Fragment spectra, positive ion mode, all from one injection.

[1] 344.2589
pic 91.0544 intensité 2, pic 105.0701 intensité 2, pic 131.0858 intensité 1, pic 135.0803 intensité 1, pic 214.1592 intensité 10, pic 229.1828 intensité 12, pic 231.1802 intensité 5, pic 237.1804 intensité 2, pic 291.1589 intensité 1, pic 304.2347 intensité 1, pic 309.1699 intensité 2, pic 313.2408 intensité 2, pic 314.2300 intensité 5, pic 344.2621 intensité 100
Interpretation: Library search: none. Formula: undetermined. Small ions: 135.0803 C9H11O+, 131.0858 C10H11+, 105.0701 C8H9+, 91.0544 C7H7+. Possible markers: 91.0544 (benzyl or tropylium). Elutes at 7.1 min.

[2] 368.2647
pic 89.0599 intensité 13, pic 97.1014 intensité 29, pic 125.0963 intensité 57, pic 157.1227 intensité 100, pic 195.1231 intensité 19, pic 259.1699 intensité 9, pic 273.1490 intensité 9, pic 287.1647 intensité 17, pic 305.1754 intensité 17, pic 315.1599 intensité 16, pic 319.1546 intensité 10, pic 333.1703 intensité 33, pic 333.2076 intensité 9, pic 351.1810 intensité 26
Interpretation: Ion C17H38NO7+, likely [M+NH4]+ of C17H34O7; structure open. A better scan would help confirm this. Elutes at 7.3 min.
Assigned peaks: 89.0599 = C4H9O2+; 97.1014 = C7H13+; 125.0963 = C8H13O+; 157.1227 = C9H17O2+; 195.1231 = C8H19O5+

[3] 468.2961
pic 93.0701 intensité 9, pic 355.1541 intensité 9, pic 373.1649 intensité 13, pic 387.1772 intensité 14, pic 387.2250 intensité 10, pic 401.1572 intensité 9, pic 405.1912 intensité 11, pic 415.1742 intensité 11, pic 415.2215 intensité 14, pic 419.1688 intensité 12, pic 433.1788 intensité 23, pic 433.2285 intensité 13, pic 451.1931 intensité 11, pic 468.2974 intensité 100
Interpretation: Ion formula probably C25H42NO7+. Much of the strong signal is not assigned to this ion. Elutes at 7.0 min.

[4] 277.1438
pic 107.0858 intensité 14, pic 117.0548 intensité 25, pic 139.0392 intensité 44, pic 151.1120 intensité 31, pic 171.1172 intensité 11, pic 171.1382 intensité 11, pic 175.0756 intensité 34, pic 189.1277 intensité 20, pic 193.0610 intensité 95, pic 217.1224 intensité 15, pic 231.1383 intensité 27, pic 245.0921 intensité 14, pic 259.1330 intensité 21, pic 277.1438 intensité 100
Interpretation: Ion formula C16H21O4+; adduct and structure open. A better scan would help confirm this. Elutes at 7.3 min.
Assigned peaks: 107.0858 = C8H11+; 117.0548 = C5H9O3+; 139.0392 = C7H7O3+; 151.1120 = C10H15O+; 171.1172 = C13H15+; 175.0756 = C11H11O2+; 189.1277 = C13H17O+; 217.1224 = C14H17O2+; 231.1383 = C15H19O2+; 259.1330 = C16H19O3+; 277.1438 = C16H21O4+ (precursor)

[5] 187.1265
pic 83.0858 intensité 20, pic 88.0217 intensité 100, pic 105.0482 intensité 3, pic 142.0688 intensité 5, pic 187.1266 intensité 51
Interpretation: [M+H]+ of C9H18N2S, probably 3-cyclohexyl-1,1-dimethylthiourea, CN(C)C(=S)NC1CCCCC1. Elutes at 7.2 min.
Ranked candidates for C9H18N2S [M+H]+: 3-cyclohexyl-1,1-dimethylthiourea, CN(C)C(=S)NC1CCCCC1: 0.76; something else: 0.24
Assigned peaks: 83.0858 = C6H11+; 88.0217 = C3H6NS+; 142.0688 = C7H12NS+; 187.1266 = C9H19N2S+ (precursor)

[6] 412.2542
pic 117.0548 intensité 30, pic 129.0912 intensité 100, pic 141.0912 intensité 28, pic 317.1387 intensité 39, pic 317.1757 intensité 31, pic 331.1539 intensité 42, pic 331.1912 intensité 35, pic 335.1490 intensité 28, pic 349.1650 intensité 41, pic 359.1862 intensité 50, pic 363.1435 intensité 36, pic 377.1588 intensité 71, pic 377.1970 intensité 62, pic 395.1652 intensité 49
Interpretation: Ion formula C18H38NO9+; adduct and structure open. A better scan would help confirm this. Much of the strong signal is not assigned to this ion. Elutes at 7.2 min.

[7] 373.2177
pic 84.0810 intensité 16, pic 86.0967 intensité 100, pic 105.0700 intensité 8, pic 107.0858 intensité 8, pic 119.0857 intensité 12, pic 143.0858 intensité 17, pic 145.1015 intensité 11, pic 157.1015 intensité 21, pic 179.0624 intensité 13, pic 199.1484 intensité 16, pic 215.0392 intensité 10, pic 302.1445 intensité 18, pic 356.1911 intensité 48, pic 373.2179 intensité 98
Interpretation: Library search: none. Formula: undetermined. Precursor loses NH3 to 356.1911. Small ions: 157.1015 C12H13+, 145.1015 C11H13+, 143.0858 C11H11+, 119.0857 C9H11+, 107.0858 C8H11+, 105.0700 C8H9+, 86.0967 C5H12N+, 84.0810 C5H10N+. Possible markers: 86.0967 (leucine or isoleucine immonium), 84.0810 (lysine or pipecolate immonium). Elutes at 7.1 min.

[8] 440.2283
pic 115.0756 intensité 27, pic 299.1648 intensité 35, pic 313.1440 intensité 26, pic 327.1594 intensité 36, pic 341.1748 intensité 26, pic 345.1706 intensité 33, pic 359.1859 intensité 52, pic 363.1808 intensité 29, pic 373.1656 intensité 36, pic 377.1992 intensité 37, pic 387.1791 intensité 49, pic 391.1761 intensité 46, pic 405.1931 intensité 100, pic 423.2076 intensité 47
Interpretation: Ion C22H34NO8+, likely [M+NH4]+ of C22H30O8; structure open. Elutes at 7.3 min.
Assigned peaks: 115.0756 = C6H11O2+; 299.1648 = C19H23O3+; 313.1440 = C19H21O4+; 327.1594 = C20H23O4+; 341.1748 = C21H25O4+; 345.1706 = C20H25O5+; 359.1859 = C21H27O5+; 363.1808 = C20H27O6+; 373.1656 = C21H25O6+; 391.1761 = C21H27O7+

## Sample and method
Source given for the study: Ocean Environmental Samples
Mass spectrometer: Q Exactive
Method: Q Exactive
Study: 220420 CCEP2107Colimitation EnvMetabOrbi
